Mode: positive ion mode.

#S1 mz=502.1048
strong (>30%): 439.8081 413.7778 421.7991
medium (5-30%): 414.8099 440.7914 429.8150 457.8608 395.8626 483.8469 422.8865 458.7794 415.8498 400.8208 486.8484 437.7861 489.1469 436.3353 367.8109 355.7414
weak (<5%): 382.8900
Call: Likely inorganic or metal-containing ion. Retention 102 s.

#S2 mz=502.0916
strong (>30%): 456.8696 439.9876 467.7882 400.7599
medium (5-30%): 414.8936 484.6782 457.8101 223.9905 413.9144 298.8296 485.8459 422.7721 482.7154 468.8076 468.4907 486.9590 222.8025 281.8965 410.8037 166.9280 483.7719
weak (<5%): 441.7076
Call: Likely inorganic or metal-containing ion. Retention 108 s.

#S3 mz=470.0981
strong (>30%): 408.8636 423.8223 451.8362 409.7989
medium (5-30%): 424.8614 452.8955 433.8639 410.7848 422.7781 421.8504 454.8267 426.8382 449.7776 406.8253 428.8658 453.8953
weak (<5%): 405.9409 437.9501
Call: Likely inorganic or metal-containing ion. Retention 146 s.

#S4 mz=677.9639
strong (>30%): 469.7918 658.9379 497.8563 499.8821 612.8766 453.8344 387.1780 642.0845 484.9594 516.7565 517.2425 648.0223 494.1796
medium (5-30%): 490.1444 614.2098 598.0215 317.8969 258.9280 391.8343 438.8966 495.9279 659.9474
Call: Likely inorganic or metal-containing ion. Retention 161 s.

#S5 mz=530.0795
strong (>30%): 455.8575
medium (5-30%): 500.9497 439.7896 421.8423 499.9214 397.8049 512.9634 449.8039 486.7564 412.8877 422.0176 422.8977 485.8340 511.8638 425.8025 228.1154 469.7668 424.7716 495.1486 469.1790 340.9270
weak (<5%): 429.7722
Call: Likely inorganic or metal-containing ion. Retention 181 s.

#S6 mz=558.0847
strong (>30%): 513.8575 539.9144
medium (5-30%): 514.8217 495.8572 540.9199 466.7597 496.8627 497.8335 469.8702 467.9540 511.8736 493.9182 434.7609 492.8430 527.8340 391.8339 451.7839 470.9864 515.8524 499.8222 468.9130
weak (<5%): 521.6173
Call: Likely inorganic or metal-containing ion. Retention 186 s.

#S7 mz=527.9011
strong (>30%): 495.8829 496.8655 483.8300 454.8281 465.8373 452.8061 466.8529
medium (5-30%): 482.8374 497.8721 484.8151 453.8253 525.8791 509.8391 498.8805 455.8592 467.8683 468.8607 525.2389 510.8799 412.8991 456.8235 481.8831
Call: Likely inorganic or metal-containing ion. Retention 220 s.

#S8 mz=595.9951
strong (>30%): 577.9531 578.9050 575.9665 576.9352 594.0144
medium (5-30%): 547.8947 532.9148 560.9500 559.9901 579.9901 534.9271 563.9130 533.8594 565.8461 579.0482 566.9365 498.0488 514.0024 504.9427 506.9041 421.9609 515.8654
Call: Likely inorganic or metal-containing ion. Retention 229 s.

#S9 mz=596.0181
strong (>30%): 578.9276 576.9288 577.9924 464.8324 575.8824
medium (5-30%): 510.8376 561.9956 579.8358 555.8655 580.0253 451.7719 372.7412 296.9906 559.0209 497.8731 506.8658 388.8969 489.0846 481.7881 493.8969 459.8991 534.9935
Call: Likely inorganic or metal-containing ion. Retention 236 s.

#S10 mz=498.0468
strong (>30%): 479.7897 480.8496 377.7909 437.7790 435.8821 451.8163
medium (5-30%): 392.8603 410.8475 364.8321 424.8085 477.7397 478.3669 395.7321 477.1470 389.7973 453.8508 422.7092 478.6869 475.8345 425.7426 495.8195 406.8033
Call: Likely inorganic or metal-containing ion. Retention 243 s.

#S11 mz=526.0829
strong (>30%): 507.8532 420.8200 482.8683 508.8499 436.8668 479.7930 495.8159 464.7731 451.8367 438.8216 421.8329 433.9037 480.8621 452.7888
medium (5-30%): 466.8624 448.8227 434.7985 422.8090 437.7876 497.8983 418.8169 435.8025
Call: Likely inorganic or metal-containing ion. Retention 264 s.

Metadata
Organism: Fungi
Instrument: amaZon X
Preparation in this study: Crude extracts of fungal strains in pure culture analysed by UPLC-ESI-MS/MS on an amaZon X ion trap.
Material: crude extract of pure fungal culture
Method: UPLC-ESI-MS/MS, amaZon X
Setting: root endosphere isolate
Study: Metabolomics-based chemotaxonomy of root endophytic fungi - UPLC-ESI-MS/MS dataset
